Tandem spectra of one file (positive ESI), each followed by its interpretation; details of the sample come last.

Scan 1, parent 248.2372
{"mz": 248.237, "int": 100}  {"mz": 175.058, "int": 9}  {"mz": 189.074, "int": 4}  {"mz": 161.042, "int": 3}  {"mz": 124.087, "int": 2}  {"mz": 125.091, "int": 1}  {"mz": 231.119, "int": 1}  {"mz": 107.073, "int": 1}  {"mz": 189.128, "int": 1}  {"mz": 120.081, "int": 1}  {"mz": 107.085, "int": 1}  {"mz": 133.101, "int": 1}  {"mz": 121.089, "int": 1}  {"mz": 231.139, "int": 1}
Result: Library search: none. No confident formula. Fragments with one fitting formula: 120.081 C8H10N+. Elutes at 564 s.

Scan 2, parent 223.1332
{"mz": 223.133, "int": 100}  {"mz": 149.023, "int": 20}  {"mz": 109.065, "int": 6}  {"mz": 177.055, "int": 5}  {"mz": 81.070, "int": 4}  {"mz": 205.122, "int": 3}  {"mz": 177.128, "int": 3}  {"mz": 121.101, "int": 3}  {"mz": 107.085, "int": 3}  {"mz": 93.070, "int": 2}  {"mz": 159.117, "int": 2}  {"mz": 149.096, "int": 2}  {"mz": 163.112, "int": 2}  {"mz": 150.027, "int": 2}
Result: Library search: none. No confident formula. Fragments with one fitting formula: 159.117 C12H15+, 121.101 C9H13+, 107.085 C8H11+, 93.070 C7H9+, 81.070 C6H9+. Elutes at 564 s.

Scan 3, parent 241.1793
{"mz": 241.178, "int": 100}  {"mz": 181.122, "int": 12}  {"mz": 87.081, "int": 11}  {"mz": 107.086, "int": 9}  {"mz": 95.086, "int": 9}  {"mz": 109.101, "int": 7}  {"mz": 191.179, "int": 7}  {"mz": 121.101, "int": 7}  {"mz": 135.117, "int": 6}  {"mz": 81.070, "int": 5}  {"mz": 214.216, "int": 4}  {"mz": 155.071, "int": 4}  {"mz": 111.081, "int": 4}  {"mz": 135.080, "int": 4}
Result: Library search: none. No confident formula. Fragments with one fitting formula: 135.117 C10H15+, 121.101 C9H13+, 109.101 C8H13+, 107.086 C8H11+, 95.086 C7H11+, 81.070 C6H9+. Elutes at 565 s.

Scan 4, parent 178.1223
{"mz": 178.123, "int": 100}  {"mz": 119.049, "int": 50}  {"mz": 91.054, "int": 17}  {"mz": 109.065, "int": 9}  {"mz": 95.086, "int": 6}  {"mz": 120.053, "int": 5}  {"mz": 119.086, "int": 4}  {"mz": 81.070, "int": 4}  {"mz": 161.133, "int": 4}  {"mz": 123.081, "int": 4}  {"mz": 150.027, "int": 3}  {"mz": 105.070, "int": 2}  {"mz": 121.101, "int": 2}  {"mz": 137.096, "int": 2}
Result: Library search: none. No confident formula. Fragments with one fitting formula: 119.086 C9H11+, 95.086 C7H11+, 91.054 C7H7+, 81.070 C6H9+. Commonly read as 91.054 (benzyl or tropylium), though other structures fit. Elutes at 565 s.

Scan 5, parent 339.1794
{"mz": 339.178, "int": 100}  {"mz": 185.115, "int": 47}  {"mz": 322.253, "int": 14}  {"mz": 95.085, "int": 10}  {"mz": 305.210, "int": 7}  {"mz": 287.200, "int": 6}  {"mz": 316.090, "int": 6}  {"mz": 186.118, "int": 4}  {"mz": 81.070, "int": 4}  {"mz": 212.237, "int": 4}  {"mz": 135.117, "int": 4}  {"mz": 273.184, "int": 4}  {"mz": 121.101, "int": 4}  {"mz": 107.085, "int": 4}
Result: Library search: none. No confident formula. Fragments with one fitting formula: 135.117 C10H15+, 121.101 C9H13+, 107.085 C8H11+, 95.085 C7H11+, 81.070 C6H9+. Elutes at 566 s.

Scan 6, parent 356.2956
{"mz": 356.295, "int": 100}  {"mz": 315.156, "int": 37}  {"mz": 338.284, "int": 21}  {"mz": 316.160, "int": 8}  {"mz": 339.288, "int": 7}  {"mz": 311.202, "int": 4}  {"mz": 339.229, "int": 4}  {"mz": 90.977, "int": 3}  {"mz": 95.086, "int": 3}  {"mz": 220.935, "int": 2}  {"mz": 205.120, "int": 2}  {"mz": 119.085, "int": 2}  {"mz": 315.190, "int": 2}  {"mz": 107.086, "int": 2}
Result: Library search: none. No confident formula. Fragments with one fitting formula: 95.086 C7H11+. Elutes at 568 s.

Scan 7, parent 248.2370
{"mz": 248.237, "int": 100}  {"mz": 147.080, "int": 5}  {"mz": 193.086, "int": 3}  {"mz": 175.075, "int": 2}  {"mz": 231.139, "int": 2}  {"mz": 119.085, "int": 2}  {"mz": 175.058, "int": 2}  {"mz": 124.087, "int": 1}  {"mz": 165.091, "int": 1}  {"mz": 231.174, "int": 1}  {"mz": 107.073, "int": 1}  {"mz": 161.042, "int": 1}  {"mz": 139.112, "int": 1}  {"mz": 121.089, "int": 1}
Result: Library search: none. No confident formula. Fragments with one fitting formula: 119.085 C9H11+. Elutes at 569 s.

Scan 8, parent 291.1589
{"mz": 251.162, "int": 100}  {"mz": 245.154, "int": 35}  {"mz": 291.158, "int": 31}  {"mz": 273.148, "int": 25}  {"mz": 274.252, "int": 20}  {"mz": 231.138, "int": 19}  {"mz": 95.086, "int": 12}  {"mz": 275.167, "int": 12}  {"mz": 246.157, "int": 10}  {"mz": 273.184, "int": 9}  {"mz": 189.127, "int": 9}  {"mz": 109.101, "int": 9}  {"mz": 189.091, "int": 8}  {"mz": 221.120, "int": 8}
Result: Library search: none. No confident formula. Fragments with one fitting formula: 109.101 C8H13+, 95.086 C7H11+. Elutes at 571 s.

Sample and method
Source given for the study: environmental samples
Instrument: Q Exactive
Preparation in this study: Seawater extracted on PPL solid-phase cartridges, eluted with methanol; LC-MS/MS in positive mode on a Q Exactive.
Extract: PPL solid-phase extraction
Material: seawater dissolved organic matter
Method: positive mode
Dataset: Marine DOM Hawaii K-Bay Survey
MassIVE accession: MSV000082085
